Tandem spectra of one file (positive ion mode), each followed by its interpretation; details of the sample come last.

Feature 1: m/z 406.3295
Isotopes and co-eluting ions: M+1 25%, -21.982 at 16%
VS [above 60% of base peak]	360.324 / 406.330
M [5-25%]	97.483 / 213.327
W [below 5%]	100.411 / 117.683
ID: Tentative composition C23H45NNaO3+. A better scan would help confirm this. RT 11.7 min. Collision energy 25.

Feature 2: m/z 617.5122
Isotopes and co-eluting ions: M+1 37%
VS [above 60% of base peak]	617.512 [precursor]
W [below 5%]	313.274 / 335.256 / 339.291 [C21H39O3+] / 361.273 [C21H38NaO3+]
ID: Ion formula C37H70NaO5+; adduct and structure open. (p = 1.00). RT 11.7 min. Collision energy 25.

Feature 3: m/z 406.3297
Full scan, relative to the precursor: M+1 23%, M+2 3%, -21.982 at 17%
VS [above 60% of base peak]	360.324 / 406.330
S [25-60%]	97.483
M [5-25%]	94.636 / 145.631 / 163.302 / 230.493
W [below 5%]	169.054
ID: Tentative composition C23H45NNaO3+. A better scan would help confirm this. RT 11.9 min. Collision energy 25.

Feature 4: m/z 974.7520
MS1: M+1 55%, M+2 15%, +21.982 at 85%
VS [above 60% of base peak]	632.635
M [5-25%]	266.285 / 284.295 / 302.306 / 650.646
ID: Ion formula C54H104NO13+; adduct and structure open. RT 11.8 min. Collision energy 25.

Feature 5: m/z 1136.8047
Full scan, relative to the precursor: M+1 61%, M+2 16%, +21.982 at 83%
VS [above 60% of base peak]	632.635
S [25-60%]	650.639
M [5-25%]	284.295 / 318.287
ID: Ion formula C60H114NO18+; adduct and structure open. RT 11.6 min. Collision energy 25.

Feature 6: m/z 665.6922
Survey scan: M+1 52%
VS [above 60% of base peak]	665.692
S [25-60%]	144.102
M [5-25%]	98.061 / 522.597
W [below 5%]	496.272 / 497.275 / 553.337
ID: Small ions: 144.102 C7H14NO2+, 98.061 C5H8NO+. No confident formula. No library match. RT 11.6 min. Collision energy 25.

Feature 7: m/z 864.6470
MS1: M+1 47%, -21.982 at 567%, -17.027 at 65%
VS [above 60% of base peak]	146.982 [C2H5NaO4P+] / 681.582
S [25-60%]	86.097 [C5H12N+] / 805.573 [C45H83NaO8P+ loss of C3H9N] / 864.648 [precursor]
M [5-25%]	184.073 / 214.900 / 294.182 / 316.941 / 600.507 / 605.496 / 659.592 / 737.545 / 768.629 / 796.619
ID: Ion C48H92NNaO8P+, likely [M+Na]+ of C48H92NO8P; structure open. (p = 0.86). RT 11.8 min. Collision energy 25.

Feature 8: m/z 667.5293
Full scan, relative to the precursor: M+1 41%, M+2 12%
VS [above 60% of base peak]	667.528 [precursor]
W [below 5%]	324.249 / 327.231 [C20H32NaO2+] / 341.306 [C21H41O3+] / 361.151 / 383.257 [C23H36NaO3+] / 524.603
ID: Tentative composition C41H72NaO5+. RT 11.7 min. Collision energy 25.

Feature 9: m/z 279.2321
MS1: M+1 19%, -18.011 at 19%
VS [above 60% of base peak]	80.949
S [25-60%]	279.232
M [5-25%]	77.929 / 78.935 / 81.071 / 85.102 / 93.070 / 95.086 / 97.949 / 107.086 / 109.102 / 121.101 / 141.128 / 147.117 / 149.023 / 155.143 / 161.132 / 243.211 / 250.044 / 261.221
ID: Ion formula C18H31O2+; adduct and structure open. RT 11.9 min. Collision energy 25.

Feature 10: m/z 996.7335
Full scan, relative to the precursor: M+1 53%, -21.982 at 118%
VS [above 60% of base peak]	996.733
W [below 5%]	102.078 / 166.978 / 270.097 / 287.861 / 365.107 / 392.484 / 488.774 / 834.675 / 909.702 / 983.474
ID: Ion formula C54H103NNaO13+; adduct and structure open. This ion alone may not settle the call. RT 11.9 min. Collision energy 25.

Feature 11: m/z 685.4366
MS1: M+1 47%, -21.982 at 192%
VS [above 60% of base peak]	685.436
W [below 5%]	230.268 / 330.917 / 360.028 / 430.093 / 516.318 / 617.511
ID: Ion formula C42H63NaO4P+; adduct and structure open. This ion alone may not settle the call. RT 11.8 min. Collision energy 25.

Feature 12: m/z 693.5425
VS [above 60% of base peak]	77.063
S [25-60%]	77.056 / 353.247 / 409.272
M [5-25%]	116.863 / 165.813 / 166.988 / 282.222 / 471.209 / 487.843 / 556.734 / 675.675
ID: Ion formula C43H74NaO5+; adduct and structure open. This ion alone may not settle the call. The spectrum may be mixed. RT 11.7 min. Collision energy 25.

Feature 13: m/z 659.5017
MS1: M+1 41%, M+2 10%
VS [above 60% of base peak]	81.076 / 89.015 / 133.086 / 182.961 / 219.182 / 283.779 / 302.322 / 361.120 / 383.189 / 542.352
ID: Ion formula C39H72KO5+; adduct and structure open. This ion alone may not settle the call. Some main peaks are unassigned, so the spectrum may be mixed. RT 11.7 min. Collision energy 25.

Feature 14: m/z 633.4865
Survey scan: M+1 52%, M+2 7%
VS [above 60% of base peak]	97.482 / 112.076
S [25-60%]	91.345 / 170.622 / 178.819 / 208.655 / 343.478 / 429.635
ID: Tentative composition C37H70KO5+. This ion alone may not settle the call. RT 11.7 min. Collision energy 25.

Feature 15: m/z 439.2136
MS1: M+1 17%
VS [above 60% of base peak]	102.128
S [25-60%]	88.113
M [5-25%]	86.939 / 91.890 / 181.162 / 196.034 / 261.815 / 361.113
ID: Small ions: 102.128 C6H16N+, 88.113 C5H14N+. No confident formula. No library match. RT 11.7 min. Collision energy 25.

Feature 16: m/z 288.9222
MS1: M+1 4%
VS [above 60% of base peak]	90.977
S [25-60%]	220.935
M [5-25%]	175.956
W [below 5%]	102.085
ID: Reads as inorganic or metal-containing ion. (p = 0.65). RT 11.9 min. Collision energy 25.

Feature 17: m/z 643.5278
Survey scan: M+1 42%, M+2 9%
VS [above 60% of base peak]	643.528 [precursor]
W [below 5%]	81.071 [C6H9+] / 154.977 / 297.053 / 305.244 / 339.290 [C21H39O3+] / 361.272 [C21H38NaO3+] / 475.957 / 480.042
ID: Ion C39H72NaO5+, likely [M+Na]+ of C39H72O5; structure open. Class: Glycerolipids. (p = 0.95). RT 11.7 min. Collision energy 25.

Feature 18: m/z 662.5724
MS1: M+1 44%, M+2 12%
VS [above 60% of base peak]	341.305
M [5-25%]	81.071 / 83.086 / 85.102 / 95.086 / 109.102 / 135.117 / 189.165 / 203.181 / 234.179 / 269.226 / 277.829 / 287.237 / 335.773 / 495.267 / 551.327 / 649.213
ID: Ion formula C41H76NO5+; adduct and structure open. RT 11.7 min. Collision energy 25.

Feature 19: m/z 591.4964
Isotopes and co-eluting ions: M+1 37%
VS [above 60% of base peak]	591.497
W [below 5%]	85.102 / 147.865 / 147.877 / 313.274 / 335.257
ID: Ion formula C35H68NaO5+; adduct and structure open. RT 11.7 min. Collision energy 25.

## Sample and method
Organism: Homo sapiens
Instrument: Thermo Q Exactive Orbitrap
Run details: blank or medium control
Run details: material: renal cancer cells; strain: RCC4; medium: DMEM with 10% fetal bovine serum; extract: methanol-chloroform lipid extraction; method: positive ion mode; genotype: control shRNA (shNC)
Dataset: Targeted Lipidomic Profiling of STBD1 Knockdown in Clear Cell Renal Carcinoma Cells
